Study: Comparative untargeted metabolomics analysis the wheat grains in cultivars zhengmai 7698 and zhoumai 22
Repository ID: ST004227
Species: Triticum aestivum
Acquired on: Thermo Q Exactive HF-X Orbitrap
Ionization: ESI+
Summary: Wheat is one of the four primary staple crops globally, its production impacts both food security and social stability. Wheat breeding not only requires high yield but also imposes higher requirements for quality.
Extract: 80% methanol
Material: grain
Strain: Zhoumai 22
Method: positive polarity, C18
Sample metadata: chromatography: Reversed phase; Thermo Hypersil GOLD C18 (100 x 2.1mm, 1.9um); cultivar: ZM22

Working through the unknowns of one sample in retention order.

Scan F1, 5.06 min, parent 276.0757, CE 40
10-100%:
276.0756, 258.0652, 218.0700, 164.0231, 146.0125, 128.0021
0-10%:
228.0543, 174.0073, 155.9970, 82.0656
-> Probably not a sample metabolite as such: calcium adduct ion, CaC9H18NO6+. (p = 0.83)

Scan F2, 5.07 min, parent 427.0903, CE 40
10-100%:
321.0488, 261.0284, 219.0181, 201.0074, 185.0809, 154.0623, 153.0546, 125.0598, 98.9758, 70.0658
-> Low-mass fragments fit 125.0598 C7H9O2+, 70.0658 C4H8N+. Formula: undetermined. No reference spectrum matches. The spectrum may be mixed.

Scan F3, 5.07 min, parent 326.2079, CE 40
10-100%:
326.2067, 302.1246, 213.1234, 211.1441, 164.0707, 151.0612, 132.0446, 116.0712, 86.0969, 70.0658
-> [M+H]+ of C16H27N3O4; a weak lead is Ile-Pro-Pro, CCC(C)C(N)C(=O)N1CCCC1C(=O)N1CCCC1C(=O)O or something close to it. (p = 0.50).
Ranked candidates for C16H27N3O4 [M+H]+: Leu-Pro-Pro, CC(C)CC(N)C(=O)N1CCCC1C(=O)N1CCCC1C(=O)O 22%; Ile-Pro-Pro, CCC(C)C(N)C(=O)N1CCCC1C(=O)N1CCCC1C(=O)O 15%; something else 63%
Annotated peaks: 70.0658 C4H8N+; 86.0969 C5H12N+; 116.0712 C5H10NO2+; 132.0446 C8H6NO+; 164.0707 C9H10NO2+; 211.1441 C11H19N2O2+; 213.1234 C10H17N2O3+; 326.2067 C16H28N3O4+ (precursor)

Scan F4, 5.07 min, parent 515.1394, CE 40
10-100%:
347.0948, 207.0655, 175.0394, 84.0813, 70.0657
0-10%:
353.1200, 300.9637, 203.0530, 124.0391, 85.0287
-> Low-mass fragments fit 85.0287 C4H5O2+, 84.0813 C5H10N+, 70.0657 C4H8N+. Possible markers: 84.0813 (lysine or pipecolate immonium), 70.0657 (proline immonium). Formula: undetermined. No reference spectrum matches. The spectrum may be mixed.

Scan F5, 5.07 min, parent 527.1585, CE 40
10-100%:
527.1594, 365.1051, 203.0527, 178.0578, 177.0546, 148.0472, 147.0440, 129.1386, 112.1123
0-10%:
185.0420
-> Losses from the precursor: C12H20O10 to 203.0527. Low-mass fragments fit 129.1386 C7H17N2+, 112.1123 C7H14N+. Formula: undetermined. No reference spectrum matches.

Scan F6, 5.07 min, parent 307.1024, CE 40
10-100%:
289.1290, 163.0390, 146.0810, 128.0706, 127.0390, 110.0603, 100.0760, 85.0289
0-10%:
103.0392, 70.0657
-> Tentative composition C12H19O9+. This spectrum alone may not be enough to confirm it. Some main peaks are unassigned, so the spectrum may be mixed. The spectrum may be mixed.

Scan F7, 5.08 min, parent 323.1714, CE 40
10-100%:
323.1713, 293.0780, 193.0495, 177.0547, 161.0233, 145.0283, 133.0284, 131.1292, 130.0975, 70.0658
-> Tentative composition C15H23N4O4+. (p = 0.67).
Annotated peaks: 70.0658 C4H8N+; 130.0975 C5H12N3O+; 131.1292 C5H15N4+; 133.0284 C8H5O2+; 145.0283 C9H5O2+; 161.0233 C9H5O3+; 177.0547 C10H9O3+; 193.0495 C10H9O4+; 323.1713 C15H23N4O4+ (precursor)

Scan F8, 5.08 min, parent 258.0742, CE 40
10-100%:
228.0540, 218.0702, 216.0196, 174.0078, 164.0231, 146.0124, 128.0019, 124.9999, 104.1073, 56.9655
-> Low-mass fragments fit 104.1073 C5H14NO+. Possible markers: 104.1073 (choline). Formula: undetermined. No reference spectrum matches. The spectrum may be mixed.

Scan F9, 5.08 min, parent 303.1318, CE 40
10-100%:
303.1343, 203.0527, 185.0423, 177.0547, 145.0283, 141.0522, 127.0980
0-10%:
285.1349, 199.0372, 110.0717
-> Ion formula C14H20N2NaO4+; adduct and structure open. Another ion of the same compound would help confirm this. The spectrum may be mixed.

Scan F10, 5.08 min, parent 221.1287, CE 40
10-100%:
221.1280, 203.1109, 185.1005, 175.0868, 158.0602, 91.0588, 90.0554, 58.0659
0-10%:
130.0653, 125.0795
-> Tentative composition C12H17N2O2+. This scan alone may not settle the call. (p = 0.90) The spectrum may be mixed.
Annotated peaks: 58.0659 C3H8N+; 90.0554 C3H8NO2+; 130.0653 C9H8N+ loss of C3H9NO2; 158.0602 C10H8NO+ loss of C2H9NO; 175.0868 C10H11N2O+ loss of C2H6O; 221.1280 C12H17N2O2+ (precursor)

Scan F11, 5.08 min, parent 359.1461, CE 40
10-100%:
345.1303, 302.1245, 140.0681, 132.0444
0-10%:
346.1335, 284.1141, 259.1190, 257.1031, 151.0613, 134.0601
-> Tentative formulas, best first: C16H27N2O3S2+ (score 0.21, explains 82%). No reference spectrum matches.

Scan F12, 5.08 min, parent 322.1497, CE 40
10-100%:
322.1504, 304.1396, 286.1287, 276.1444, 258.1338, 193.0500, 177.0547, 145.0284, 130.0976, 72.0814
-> C13H24NO8+; most likely C13H23NO8 as [M+H]+. No structure assigned. (p = 0.90) The spectrum may be mixed.
Annotated peaks: 72.0814 C4H10N+; 145.0284 C9H5O2+; 177.0547 C10H9O3+; 193.0500 C10H9O4+; 258.1338 C12H20NO5+ loss of CH2O2 + H2O; 276.1444 C12H22NO6+ loss of CH2O2; 286.1287 C13H20NO6+ loss of 2 H2O; 304.1396 C13H22NO7+ loss of H2O; 322.1504 C13H24NO8+ (precursor)

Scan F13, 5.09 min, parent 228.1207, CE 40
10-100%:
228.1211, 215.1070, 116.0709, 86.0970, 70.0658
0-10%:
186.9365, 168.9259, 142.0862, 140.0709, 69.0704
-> Low-mass fragments fit 116.0709 C5H10NO2+, 86.0970 C5H12N+, 70.0658 C4H8N+, 69.0704 C5H9+. Possible markers: 86.0970 (leucine or isoleucine immonium), 70.0658 (proline immonium). Tentative formulas, best first: C9H19NNaO4+ (score 0.26, explains 52%). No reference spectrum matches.

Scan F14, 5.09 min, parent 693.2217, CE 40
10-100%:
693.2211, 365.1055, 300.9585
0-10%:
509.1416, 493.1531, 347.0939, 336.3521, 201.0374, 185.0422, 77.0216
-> C27H42NaO19+; most likely C27H42O19 as [M+Na]+. No structure assigned.

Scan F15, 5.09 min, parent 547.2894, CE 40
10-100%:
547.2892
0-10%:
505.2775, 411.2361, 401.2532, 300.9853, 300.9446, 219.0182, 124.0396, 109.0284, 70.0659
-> Ion formula C29H40N4NaO5+; adduct and structure open. Another ion of the same compound would help confirm this. (p = 0.95).
Annotated peaks: 70.0659 C4H8N+; 109.0284 C6H5O2+; 124.0396 C6H6NO2+; 401.2532 C20H34N4NaO3+; 547.2892 C29H40N4NaO5+ (precursor)

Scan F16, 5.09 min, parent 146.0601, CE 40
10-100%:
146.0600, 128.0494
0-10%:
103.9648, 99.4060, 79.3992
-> Ion formula C9H8NO+; adduct and structure open. This scan alone may not settle the call.

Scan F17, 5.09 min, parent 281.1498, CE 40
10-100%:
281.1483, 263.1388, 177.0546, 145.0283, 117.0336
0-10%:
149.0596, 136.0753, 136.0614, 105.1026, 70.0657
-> [M+H]+ of C14H20N2O4; a weak lead is COc1cc(C=CC(=O)NCC(O)CCN)ccc1O or something close to it. Likely class: Cinnamic acids and derivatives. (p = 0.51).
Ranked candidates for C14H20N2O4 [M+H]+: COc1cc(C=CC(=O)NCC(O)CCN)ccc1O 37%; COc1cc(C=CC(O)=NCCC(O)CN)ccc1O 10%; something else 53%
Annotated peaks: 70.0657 C4H8N+; 105.1026 C4H13N2O+; 117.0336 C8H5O+; 136.0614 C4H10NO4+; 136.0753 C8H10NO+; 145.0283 C9H5O2+; 149.0596 C9H9O2+; 177.0546 C10H9O3+; 263.1388 C14H19N2O3+ loss of H2O; 281.1483 C14H21N2O4+ (precursor)

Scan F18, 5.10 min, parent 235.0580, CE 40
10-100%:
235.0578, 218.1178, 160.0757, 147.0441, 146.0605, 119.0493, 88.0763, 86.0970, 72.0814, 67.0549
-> Low-mass fragments fit 88.0763 C4H10NO+, 86.0970 C5H12N+, 72.0814 C4H10N+, 67.0549 C5H7+. Possible markers: 86.0970 (leucine or isoleucine immonium). Formula: undetermined. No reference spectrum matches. The spectrum may be mixed.

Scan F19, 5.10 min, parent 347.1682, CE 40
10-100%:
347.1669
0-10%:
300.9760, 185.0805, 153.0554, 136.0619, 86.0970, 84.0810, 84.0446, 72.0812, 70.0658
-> Low-mass fragments fit 153.0554 C8H9O3+, 136.0619 C5H6N5+, 86.0970 C5H12N+, 84.0810 C5H10N+, 84.0446 C4H6NO+, 72.0812 C4H10N+, 70.0658 C4H8N+. Possible markers: 136.0619 (protonated adenine), 86.0970 (leucine or isoleucine immonium), 84.0810 (lysine or pipecolate immonium). Formula: undetermined. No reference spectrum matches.

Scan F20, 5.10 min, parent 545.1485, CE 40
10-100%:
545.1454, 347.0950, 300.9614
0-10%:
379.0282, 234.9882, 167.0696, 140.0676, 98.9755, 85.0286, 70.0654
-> Low-mass fragments fit 85.0286 C4H5O2+, 70.0654 C4H8N+. Formula: undetermined. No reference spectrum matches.

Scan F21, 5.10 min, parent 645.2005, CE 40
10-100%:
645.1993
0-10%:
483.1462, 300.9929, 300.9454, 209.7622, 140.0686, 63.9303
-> Tentative composition C26H38NaO17+. This scan alone may not settle the call.

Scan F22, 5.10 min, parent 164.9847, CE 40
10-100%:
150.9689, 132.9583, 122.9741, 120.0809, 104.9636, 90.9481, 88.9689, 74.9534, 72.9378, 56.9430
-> Likely inorganic or metal-containing ion. (p = 0.80)

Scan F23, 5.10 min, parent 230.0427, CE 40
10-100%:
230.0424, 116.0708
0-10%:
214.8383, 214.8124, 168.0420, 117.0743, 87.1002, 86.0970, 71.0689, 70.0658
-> Low-mass fragments fit 116.0708 C5H10NO2+, 70.0658 C4H8N+. Possible markers: 70.0658 (proline immonium). Formula: undetermined. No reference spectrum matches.

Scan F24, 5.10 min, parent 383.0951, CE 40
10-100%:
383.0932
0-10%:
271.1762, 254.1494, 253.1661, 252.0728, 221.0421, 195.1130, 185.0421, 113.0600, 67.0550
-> Losses from the precursor: C6H10O5 to 221.0421. Low-mass fragments fit 113.0600 C6H9O2+, 67.0550 C5H7+. Formula: undetermined. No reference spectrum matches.

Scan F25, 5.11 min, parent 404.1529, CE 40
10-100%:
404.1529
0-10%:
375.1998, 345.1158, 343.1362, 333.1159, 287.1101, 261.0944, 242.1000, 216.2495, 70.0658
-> [M+Na]+ of C15H27NO10; a weak lead is CC(C)(COC1OC(CO)C(O)C(O)C1O)C(O)C(=O)NCCC(=O)O or something close to it. (p = 0.60).
Ranked candidates for C15H27NO10 [M+Na]+: CC(C)(COC1OC(CO)C(O)C(O)C1O)C(O)C(=O)NCCC(=O)O 60%; something else 40%
Annotated peaks: 70.0658 C4H8N+; 242.1000 C9H17NNaO5+; 261.0944 C9H18NaO7+; 287.1101 C11H20NaO7+; 333.1159 C12H22NaO9+ loss of C3H5NO; 343.1362 C14H24NaO8+ loss of CH3NO2; 345.1158 C13H22NaO9+ loss of C2H5NO; 404.1529 C15H27NNaO10+ (precursor)

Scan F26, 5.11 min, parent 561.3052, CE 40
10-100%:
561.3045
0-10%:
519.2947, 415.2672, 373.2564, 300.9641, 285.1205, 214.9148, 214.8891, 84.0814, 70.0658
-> Ion formula C30H42N4NaO5+; adduct and structure open. Another ion of the same compound would help confirm this.

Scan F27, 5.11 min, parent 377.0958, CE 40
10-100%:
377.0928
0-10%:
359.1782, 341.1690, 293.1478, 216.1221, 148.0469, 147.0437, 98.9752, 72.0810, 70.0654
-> Low-mass fragments fit 72.0810 C4H10N+, 70.0654 C4H8N+. Possible markers: 70.0654 (proline immonium). Formula: undetermined. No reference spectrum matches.

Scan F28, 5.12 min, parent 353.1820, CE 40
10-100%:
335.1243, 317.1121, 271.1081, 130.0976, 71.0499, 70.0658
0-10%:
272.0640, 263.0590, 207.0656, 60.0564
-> Low-mass fragments fit 130.0976 C5H12N3O+, 71.0499 C4H7O+, 70.0658 C4H8N+. Possible markers: 70.0658 (proline immonium). Tentative formulas, best first: C16H25N4O5+ (score 0.27, explains 68%). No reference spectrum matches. The spectrum may be mixed.

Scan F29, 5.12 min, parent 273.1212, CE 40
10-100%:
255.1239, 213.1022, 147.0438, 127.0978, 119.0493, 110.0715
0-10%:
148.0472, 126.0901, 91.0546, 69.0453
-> Tentative composition C13H18N2NaO3+. This scan alone may not settle the call. (p = 0.72) The spectrum may be mixed.
Annotated peaks: 119.0493 C8H7O+; 126.0901 C5H13NNaO+; 147.0438 C9H7O2+; 213.1022 C13H13N2O+ loss of H5NaO2

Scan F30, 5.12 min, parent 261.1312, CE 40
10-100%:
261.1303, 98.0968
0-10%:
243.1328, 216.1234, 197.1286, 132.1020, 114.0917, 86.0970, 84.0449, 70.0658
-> Low-mass fragments fit 132.1020 C6H14NO2+, 114.0917 C6H12NO+, 98.0968 C6H12N+, 86.0970 C5H12N+, 84.0449 C4H6NO+, 70.0658 C4H8N+. Possible markers: 86.0970 (leucine or isoleucine immonium), 84.0449 (glutamate or glutamine fragment). Formula: undetermined. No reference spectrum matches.

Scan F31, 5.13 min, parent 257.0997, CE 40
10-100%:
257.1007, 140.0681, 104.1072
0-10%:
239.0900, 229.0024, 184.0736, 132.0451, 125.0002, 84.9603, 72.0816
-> Low-mass fragments fit 104.1072 C5H14NO+, 72.0816 C4H10N+. Possible markers: 104.1072 (choline). Formula: undetermined. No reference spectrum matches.

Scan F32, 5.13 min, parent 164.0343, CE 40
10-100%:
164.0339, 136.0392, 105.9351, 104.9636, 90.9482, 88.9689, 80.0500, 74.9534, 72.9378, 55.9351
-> Tentative composition C8H6NO3+.

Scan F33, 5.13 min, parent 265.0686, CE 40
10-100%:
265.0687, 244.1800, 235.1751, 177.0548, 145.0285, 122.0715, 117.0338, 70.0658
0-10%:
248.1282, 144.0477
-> Low-mass fragments fit 122.0715 C6H8N3+, 70.0658 C4H8N+. Formula: undetermined. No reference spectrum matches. The spectrum may be mixed.

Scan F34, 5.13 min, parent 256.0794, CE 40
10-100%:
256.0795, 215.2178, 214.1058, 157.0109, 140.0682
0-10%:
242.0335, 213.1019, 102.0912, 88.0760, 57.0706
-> C9H15NNaO6+; most likely C9H15NO6 as [M+Na]+. No structure assigned. Likely class: Carboxylic acids and derivatives. Another ion of the same compound would help confirm this. (p = 0.77).
Annotated peaks: 57.0706 C4H9+; 88.0760 C4H10NO+; 102.0912 C5H12NO+; 140.0682 C5H11NNaO2+; 157.0109 C4H6NaO5+ loss of C5H9NO; 256.0795 C9H15NNaO6+ (precursor)
